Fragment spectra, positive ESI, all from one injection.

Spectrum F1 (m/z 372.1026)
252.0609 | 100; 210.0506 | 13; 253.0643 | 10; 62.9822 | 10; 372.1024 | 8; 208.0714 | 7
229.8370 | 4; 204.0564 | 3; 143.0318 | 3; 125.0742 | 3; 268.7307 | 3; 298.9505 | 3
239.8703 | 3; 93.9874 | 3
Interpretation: Precursor loses C6H10O5 to 210.0506. Candidate ion formulas, none certain: C18H18N3O4S+, score 0.10. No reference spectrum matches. tR 46 s.

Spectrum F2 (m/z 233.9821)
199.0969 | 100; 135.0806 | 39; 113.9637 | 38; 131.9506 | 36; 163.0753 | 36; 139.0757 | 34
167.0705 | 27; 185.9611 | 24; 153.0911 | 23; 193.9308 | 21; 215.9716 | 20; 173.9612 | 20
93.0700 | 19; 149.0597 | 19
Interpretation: Precursor loses H2O to 215.9716, C2H4O2 to 173.9612. No formula scored well. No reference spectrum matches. tR 71 s.

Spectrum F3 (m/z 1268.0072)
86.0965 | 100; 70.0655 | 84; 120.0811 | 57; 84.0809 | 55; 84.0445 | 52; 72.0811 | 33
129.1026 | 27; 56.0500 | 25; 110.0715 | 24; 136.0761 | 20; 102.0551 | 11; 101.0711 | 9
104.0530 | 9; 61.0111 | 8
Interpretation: Small ions: 136.0761 C8H10NO+, 129.1026 C6H13N2O+, 120.0811 C8H10N+, 110.0715 C5H8N3+, 102.0551 C4H8NO2+, 101.0711 C4H9N2O+, 86.0965 C5H12N+, 84.0809 C5H10N+, 84.0445 C4H6NO+, 72.0811 C4H10N+, 70.0655 C4H8N+, 56.0500 C3H6N+. No formula scored well. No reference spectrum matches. tR 220 s.

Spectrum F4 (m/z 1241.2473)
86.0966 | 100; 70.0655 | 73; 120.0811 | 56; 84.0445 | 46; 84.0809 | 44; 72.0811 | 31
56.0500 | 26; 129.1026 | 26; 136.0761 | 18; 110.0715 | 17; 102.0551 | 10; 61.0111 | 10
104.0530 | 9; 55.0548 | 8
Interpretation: Small ions: 136.0761 C8H10NO+, 129.1026 C6H13N2O+, 120.0811 C8H10N+, 110.0715 C5H8N3+, 102.0551 C4H8NO2+, 86.0966 C5H12N+, 84.0809 C5H10N+, 84.0445 C4H6NO+, 72.0811 C4H10N+, 70.0655 C4H8N+, 56.0500 C3H6N+, 55.0548 C4H7+. No formula scored well. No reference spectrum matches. tR 220 s.

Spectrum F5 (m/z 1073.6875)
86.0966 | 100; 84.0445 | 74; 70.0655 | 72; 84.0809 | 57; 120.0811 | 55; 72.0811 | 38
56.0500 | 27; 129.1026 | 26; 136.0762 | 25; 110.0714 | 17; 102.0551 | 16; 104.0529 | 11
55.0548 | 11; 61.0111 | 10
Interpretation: Small ions: 136.0762 C8H10NO+, 129.1026 C6H13N2O+, 120.0811 C8H10N+, 110.0714 C5H8N3+, 102.0551 C4H8NO2+, 86.0966 C5H12N+, 84.0809 C5H10N+, 84.0445 C4H6NO+, 72.0811 C4H10N+, 70.0655 C4H8N+, 56.0500 C3H6N+, 55.0548 C4H7+. No formula scored well. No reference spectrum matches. tR 222 s.

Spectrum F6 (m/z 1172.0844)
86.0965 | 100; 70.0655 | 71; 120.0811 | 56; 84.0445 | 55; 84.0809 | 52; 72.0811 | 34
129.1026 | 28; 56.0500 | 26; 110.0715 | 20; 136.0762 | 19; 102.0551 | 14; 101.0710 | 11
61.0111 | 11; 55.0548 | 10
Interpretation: Small ions: 136.0762 C8H10NO+, 129.1026 C6H13N2O+, 120.0811 C8H10N+, 110.0715 C5H8N3+, 102.0551 C4H8NO2+, 101.0710 C4H9N2O+, 86.0965 C5H12N+, 84.0809 C5H10N+, 84.0445 C4H6NO+, 72.0811 C4H10N+, 70.0655 C4H8N+, 56.0500 C3H6N+, 55.0548 C4H7+. No formula scored well. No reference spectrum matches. tR 225 s.

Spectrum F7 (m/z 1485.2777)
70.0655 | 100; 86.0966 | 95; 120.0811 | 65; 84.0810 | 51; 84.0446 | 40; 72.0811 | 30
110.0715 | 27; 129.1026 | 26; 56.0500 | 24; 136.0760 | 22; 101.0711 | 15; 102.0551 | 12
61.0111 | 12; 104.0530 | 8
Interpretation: Small ions: 136.0760 C8H10NO+, 129.1026 C6H13N2O+, 120.0811 C8H10N+, 110.0715 C5H8N3+, 102.0551 C4H8NO2+, 101.0711 C4H9N2O+, 86.0966 C5H12N+, 84.0810 C5H10N+, 84.0446 C4H6NO+, 72.0811 C4H10N+, 70.0655 C4H8N+, 56.0500 C3H6N+. No formula scored well. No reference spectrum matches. tR 226 s.

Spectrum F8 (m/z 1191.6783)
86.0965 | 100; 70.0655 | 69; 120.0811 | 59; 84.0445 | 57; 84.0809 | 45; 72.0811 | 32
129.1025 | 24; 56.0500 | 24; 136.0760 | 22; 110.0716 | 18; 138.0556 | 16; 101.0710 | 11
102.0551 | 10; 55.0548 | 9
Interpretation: Small ions: 138.0556 C7H8NO2+, 136.0760 C8H10NO+, 129.1025 C6H13N2O+, 120.0811 C8H10N+, 110.0716 C5H8N3+, 102.0551 C4H8NO2+, 101.0710 C4H9N2O+, 86.0965 C5H12N+, 84.0809 C5H10N+, 84.0445 C4H6NO+, 72.0811 C4H10N+, 70.0655 C4H8N+, 56.0500 C3H6N+, 55.0548 C4H7+. No formula scored well. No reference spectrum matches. tR 239 s.

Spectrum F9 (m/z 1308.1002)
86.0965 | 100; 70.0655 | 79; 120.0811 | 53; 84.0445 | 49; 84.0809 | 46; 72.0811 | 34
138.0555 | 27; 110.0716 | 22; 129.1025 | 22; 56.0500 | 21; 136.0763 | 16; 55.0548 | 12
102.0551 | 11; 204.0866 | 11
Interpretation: Small ions: 138.0555 C7H8NO2+, 136.0763 C8H10NO+, 129.1025 C6H13N2O+, 120.0811 C8H10N+, 110.0716 C5H8N3+, 102.0551 C4H8NO2+, 86.0965 C5H12N+, 84.0809 C5H10N+, 84.0445 C4H6NO+, 72.0811 C4H10N+, 70.0655 C4H8N+, 56.0500 C3H6N+, 55.0548 C4H7+. No formula scored well. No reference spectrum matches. tR 251 s.

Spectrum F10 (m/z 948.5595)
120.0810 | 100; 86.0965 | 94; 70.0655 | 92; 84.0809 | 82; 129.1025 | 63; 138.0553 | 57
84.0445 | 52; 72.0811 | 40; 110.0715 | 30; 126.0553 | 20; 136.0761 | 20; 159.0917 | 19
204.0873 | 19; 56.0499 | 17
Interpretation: Small ions: 159.0917 C10H11N2+, 138.0553 C7H8NO2+, 136.0761 C8H10NO+, 129.1025 C6H13N2O+, 126.0553 C6H8NO2+, 120.0810 C8H10N+, 110.0715 C5H8N3+, 86.0965 C5H12N+, 84.0809 C5H10N+, 84.0445 C4H6NO+, 72.0811 C4H10N+, 70.0655 C4H8N+, 56.0499 C3H6N+. No formula scored well. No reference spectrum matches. tR 257 s.

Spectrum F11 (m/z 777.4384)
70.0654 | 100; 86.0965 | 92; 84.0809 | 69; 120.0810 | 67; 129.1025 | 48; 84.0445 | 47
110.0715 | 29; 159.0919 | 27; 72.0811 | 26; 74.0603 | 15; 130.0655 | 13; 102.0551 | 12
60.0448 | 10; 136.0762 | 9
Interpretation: Small ions: 159.0919 C10H11N2+, 136.0762 C8H10NO+, 130.0655 C9H8N+, 129.1025 C6H13N2O+, 120.0810 C8H10N+, 110.0715 C5H8N3+, 102.0551 C4H8NO2+, 86.0965 C5H12N+, 84.0809 C5H10N+, 84.0445 C4H6NO+, 74.0603 C3H8NO+, 72.0811 C4H10N+, 70.0654 C4H8N+, 60.0448 C2H6NO+. No formula scored well. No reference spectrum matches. tR 257 s.

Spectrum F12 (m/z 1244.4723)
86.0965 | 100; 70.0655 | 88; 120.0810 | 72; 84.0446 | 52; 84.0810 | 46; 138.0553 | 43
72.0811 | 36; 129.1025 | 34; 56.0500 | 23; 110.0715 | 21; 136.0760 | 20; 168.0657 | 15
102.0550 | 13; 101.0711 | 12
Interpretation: Small ions: 168.0657 C8H10NO3+, 138.0553 C7H8NO2+, 136.0760 C8H10NO+, 129.1025 C6H13N2O+, 120.0810 C8H10N+, 110.0715 C5H8N3+, 102.0550 C4H8NO2+, 101.0711 C4H9N2O+, 86.0965 C5H12N+, 84.0810 C5H10N+, 84.0446 C4H6NO+, 72.0811 C4H10N+, 70.0655 C4H8N+, 56.0500 C3H6N+. No formula scored well. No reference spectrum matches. tR 258 s.

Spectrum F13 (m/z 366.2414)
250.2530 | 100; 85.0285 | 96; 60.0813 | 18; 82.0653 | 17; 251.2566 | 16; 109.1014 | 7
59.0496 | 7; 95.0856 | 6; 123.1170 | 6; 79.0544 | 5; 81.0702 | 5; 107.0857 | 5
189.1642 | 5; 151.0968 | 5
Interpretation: Ion formula probably C17H37NO5P+. Likely class: Organic phosphoric acids and derivatives. tR 270 s.
Peak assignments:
- 59.0496: C3H7O+
- 60.0813: C3H10N+
- 79.0544: C6H7+
- 81.0702: C6H9+
- 82.0653: C5H8N+
- 85.0285: C4H5O2+
- 95.0856: C7H11+
- 107.0857: C8H11+
- 109.1014: C8H13+
- 123.1170: C9H15+
- 189.1642: C14H21+ (C3H16NO5P lost)

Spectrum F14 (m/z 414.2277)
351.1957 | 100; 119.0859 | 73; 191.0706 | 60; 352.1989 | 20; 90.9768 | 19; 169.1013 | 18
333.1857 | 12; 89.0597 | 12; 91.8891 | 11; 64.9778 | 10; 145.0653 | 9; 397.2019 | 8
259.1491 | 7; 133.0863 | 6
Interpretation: Ion formula probably C24H32NO5+. tR 289 s.
Peak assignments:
- 119.0859: C9H11+
- 145.0653: C10H9O+
- 169.1013: C13H13+
- 191.0706: C11H11O3+
- 333.1857: C23H25O2+ (CH7NO3 lost)
- 351.1957: C23H27O3+ (CH5NO2 lost)
- 397.2019: C24H29O5+ (NH3 lost)

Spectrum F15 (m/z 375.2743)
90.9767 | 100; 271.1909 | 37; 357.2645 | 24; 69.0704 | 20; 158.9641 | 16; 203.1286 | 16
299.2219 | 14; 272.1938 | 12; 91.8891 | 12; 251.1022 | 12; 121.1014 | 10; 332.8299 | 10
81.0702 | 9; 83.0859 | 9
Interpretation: The ion is C20H39O6+. This scan alone may not settle the call. Some main peaks are unassigned, so the spectrum may be mixed. tR 292 s.

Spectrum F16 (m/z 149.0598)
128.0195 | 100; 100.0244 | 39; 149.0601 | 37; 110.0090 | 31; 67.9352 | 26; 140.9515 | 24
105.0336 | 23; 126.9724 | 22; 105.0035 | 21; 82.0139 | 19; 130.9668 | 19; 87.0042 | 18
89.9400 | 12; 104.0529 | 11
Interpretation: Ion formula probably C9H9O2+. Possibly formed in the source. Some main peaks are unassigned, so the spectrum may be mixed. tR 301 s.

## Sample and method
Sample origin: Homo sapiens
MS platform: Q Exactive
Study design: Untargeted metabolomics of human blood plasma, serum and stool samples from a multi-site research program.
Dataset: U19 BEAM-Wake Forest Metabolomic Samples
Keywords: Serum, Plasma, Fecal
